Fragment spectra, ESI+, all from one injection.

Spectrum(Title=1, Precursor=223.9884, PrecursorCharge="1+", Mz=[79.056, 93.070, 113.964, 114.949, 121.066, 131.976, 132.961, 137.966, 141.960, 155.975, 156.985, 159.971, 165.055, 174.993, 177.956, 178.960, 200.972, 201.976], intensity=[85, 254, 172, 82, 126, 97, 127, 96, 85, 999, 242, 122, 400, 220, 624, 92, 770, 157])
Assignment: Reads as inorganic or metal-containing ion. Elutes at 719 s.

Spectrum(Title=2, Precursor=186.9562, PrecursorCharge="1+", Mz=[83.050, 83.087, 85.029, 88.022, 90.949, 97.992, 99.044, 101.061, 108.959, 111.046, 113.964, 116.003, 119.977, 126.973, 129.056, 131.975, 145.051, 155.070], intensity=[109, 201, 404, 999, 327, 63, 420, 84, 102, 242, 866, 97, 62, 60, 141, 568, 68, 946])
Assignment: Reads as inorganic or metal-containing ion. This scan alone may not settle the call. Elutes at 720 s.

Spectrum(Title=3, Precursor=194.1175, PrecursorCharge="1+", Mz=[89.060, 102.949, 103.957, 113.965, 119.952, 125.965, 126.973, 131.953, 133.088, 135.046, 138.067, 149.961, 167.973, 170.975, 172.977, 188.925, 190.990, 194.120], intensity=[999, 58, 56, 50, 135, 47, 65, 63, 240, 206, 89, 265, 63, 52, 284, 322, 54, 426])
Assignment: Best ion formula, uncertain: C11H16NO2+. Elutes at 720 s.

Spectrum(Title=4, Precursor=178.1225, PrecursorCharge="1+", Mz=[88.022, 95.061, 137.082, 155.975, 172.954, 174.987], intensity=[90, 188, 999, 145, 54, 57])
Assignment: Best ion formula, uncertain: C11H16NO+. This scan alone may not settle the call. Elutes at 720 s.

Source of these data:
Sample origin: Homo sapiens
MS platform: Q Exactive
Preparation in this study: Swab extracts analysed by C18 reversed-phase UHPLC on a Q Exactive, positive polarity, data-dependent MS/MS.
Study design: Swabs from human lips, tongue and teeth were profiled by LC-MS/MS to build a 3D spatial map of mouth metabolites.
Material: mouth swab
Method: C18 RP-UHPLC, Q Exactive, positive mode
Title: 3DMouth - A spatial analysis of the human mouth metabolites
Tags: Human, Swab, Mouth, Teeth
